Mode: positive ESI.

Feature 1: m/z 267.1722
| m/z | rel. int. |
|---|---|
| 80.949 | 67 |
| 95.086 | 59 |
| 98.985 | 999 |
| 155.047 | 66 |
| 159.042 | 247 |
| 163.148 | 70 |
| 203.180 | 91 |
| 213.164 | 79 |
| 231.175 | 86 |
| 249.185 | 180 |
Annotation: Tentatively Tributyl phosphate, CCCCOP(=O)(OCCCC)OCCCC (C12H27O4P, [M+H]+). This scan alone may not settle the call. Confidence 0.55. The spectrum may be mixed. tR 1436 s. Energy setting: 27.5.
Chance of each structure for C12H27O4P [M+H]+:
55% Tributyl phosphate, CCCCOP(=O)(OCCCC)OCCCC
5% Triisobutyl phosphate, CC(C)COP(=O)(OCC(C)C)OCC(C)C
40% not listed
Peaks:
163.148 = C12H19+
155.047 = C4H12O4P+
98.985 = H4O4P+
95.086 = C7H11+

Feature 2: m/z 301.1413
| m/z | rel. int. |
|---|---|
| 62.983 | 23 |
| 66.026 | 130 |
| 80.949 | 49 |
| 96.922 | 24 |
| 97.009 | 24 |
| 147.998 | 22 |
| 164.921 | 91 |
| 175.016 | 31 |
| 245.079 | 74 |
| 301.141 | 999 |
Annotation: Tentative composition C16H22NaO4+. tR 1437 s. Energy setting: 27.5.

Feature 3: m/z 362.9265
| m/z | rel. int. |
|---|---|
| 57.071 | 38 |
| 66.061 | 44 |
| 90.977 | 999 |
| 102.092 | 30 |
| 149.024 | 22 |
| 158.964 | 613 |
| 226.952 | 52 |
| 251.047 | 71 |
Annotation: Reads as salt cluster ion (C5H5O10Na6+). Confidence 0.94. tR 1437 s. Energy setting: 27.5.

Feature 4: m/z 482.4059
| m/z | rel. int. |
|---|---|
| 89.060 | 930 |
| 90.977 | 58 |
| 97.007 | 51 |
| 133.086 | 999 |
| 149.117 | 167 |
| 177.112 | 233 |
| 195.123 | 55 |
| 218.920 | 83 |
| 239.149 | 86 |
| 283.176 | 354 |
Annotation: Likely formula C25H52O7 ([M+NH4]+, ion C25H56NO7+). Confidence 0.89. tR 1438 s. Energy setting: 27.5.
Chance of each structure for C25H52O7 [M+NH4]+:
27% CCCCCCCCCCCCCOCCOCCOCCOCCOCCOCCO
8% CCCCCCCCCCCC(C)OCCOCCOCCOCCOCCOCCO (in silico)
65% not listed
Peaks:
283.176 = C12H27O7+
239.149 = C10H23O6+
195.123 = C8H19O5+
149.117 = C7H17O3+

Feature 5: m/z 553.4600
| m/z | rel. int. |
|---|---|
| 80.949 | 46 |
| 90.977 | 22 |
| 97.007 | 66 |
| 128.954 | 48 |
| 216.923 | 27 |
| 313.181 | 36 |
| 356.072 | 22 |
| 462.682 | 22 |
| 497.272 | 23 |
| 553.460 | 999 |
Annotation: The ion is C35H62NaO3+. Another ion of the same compound would help confirm this. tR 1440 s. Energy setting: 27.5.

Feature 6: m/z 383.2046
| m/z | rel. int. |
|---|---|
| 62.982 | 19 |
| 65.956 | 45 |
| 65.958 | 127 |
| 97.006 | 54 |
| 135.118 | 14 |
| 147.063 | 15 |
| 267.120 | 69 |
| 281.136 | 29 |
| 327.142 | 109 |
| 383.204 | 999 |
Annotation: The ion is C18H32NaO7+. tR 1440 s. Energy setting: 27.5.

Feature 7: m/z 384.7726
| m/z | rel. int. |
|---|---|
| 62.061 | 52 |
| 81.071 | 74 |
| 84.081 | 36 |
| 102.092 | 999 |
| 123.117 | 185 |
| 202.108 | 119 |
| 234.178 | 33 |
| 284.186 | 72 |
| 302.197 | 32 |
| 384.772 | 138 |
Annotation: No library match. No formula scored well. Low-mass fragments fit 123.117 C9H15+, 102.092 C5H12NO+. tR 1440 s. Energy setting: 27.5.

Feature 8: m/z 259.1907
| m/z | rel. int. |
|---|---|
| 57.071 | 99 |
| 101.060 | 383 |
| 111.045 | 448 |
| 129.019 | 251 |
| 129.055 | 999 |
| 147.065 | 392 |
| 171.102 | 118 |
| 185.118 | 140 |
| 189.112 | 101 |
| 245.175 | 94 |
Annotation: Likely formula C14H26O4 ([M+H]+, ion C14H27O4+). Likely class: Fatty Acyls. Confidence 1.00. tR 1440 s. Energy setting: 27.5.
Chance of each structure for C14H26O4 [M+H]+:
30% Diisobutyl adipate, CC(C)COC(=O)CCCCC(=O)OCC(C)C
21% dibutyladipate, CCCCOC(=O)CCCCC(=O)OCCCC
49% not listed
Peaks:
245.175 = C13H25O4+
189.112 = C9H17O4+
185.118 = C10H17O3+
171.102 = C9H15O3+
147.065 = C6H11O4+
129.055 = C6H9O3+
111.045 = C6H7O2+
101.060 = C5H9O2+
57.071 = C4H9+

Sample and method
Mass spectrometer: Thermo Q Exactive Orbitrap
Run type: blank
Method: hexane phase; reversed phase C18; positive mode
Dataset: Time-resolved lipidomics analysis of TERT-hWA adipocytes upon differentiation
